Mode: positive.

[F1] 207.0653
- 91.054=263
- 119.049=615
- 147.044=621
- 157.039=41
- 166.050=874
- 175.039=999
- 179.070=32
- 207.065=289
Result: [M+H-H2O]+ of C11H12O5, probably Sinapic acid, COc1cc(C=CC(=O)O)cc(OC)c1O. Confidence 0.90. It comes off at 205 s.
Ranked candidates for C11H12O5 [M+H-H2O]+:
  Sinapic acid, COc1cc(C=CC(=O)O)cc(OC)c1O (90%)
  not listed (10%)
Peaks:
  207.065 precursor
  175.039 C10H7O3+ (loss of CH4O)
  147.044 C9H7O2+ coumaroyl acylium
  119.049 C8H7O+ (loss of C3H4O3)
  91.054 C7H7+ benzyl/tropylium

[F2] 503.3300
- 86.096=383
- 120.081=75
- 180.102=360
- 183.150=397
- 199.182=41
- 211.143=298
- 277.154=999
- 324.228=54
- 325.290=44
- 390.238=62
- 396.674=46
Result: Low-mass fragments fit 120.081 C8H10N+, 86.096 C5H12N+. Formula candidates: C29H47N2O3S+ 0.18. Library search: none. It comes off at 208 s.

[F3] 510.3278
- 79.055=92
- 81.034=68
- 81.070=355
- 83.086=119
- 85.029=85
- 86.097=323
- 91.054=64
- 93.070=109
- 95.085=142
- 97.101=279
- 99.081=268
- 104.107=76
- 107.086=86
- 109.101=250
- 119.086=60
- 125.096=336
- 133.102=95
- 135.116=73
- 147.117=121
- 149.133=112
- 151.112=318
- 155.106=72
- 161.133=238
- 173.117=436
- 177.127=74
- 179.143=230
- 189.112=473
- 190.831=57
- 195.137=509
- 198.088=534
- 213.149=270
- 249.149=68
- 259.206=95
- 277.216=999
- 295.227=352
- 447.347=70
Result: Low-mass fragments fit 161.133 C12H17+, 149.133 C11H17+, 147.117 C11H15+, 135.116 C10H15+, 133.102 C10H13+, 119.086 C9H11+, 109.101 C8H13+, 107.086 C8H11+, 104.107 C5H14NO+, 97.101 C7H13+, 95.085 C7H11+, 93.070 C7H9+, 91.054 C7H7+, 86.097 C5H12N+, 85.029 C4H5O2+, 83.086 C6H11+, 81.070 C6H9+, 79.055 C6H7+. Formula candidates: C24H48NO10+ 0.39. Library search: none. It comes off at 207 s.

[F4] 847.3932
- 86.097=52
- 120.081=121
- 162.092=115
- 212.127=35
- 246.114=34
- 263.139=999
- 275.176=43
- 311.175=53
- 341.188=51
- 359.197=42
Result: Low-mass fragments fit 120.081 C8H10N+, 86.097 C5H12N+. Formula: undetermined. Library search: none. It comes off at 214 s.

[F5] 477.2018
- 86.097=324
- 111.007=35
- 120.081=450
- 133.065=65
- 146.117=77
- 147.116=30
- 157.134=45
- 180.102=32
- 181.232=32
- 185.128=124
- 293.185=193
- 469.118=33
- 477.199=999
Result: Low-mass fragments fit 120.081 C8H10N+, 111.007 C5H3O3+, 86.097 C5H12N+. Formula candidates: C27H29N2O6+ 0.28. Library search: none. It comes off at 207 s.

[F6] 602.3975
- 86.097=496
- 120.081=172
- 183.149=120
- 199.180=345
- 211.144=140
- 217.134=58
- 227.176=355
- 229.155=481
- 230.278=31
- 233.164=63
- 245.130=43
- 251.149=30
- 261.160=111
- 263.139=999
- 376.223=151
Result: Low-mass fragments fit 120.081 C8H10N+, 86.097 C5H12N+. Formula: undetermined. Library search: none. It comes off at 209 s.

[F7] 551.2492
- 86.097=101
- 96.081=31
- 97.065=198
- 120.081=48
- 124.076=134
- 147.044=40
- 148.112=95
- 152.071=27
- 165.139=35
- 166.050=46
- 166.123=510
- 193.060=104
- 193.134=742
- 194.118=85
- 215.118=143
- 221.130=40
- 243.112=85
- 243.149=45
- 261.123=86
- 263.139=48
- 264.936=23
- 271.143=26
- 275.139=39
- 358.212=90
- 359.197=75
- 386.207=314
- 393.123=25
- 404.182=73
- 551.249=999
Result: Ion formula probably C29H35N4O7+. Confidence 0.51. It comes off at 206 s.
Peaks:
  551.249 precursor
  404.182 C20H26N3O6+
  386.207 C21H28N3O4+
  359.197 C20H27N2O4+
  358.212 C20H28N3O3+
  275.139 C15H19N2O3+
  263.139 C14H19N2O3+
  261.123 C14H17N2O3+
  243.149 C15H19N2O+
  243.112 C14H15N2O2+
  221.130 C12H17N2O2+
  215.118 C13H15N2O+
  194.118 C11H16NO2+
  193.134 C11H17N2O+
  193.060 C9H9N2O3+
  166.123 C10H16NO+
  166.050 C8H8NO3+
  165.139 C10H17N2+
  148.112 C10H14N+
  147.044 C9H7O2+
  124.076 C7H10NO+
  120.081 C8H10N+
  97.065 C6H9O+
  96.081 C6H10N+
  86.097 C5H12N+

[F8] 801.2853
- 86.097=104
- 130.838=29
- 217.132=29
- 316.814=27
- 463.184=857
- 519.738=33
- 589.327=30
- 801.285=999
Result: Likely formula C40H46N2O14 ([M+Na]+, ion C40H46N2NaO14+). Class: Cinnamic acids and derivatives. This ion alone may not settle the call. Confidence 0.83. It comes off at 206 s.
Peaks:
  801.285 precursor
  86.097 C5H12N+

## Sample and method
Sample origin: Zea mays
Mass spectrometer: Q-Exactive
Preparation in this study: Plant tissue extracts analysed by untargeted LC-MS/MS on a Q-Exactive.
Treatment: uninoculated control
Time: time point T4
Material: seed
Title: Corn Time Laps II
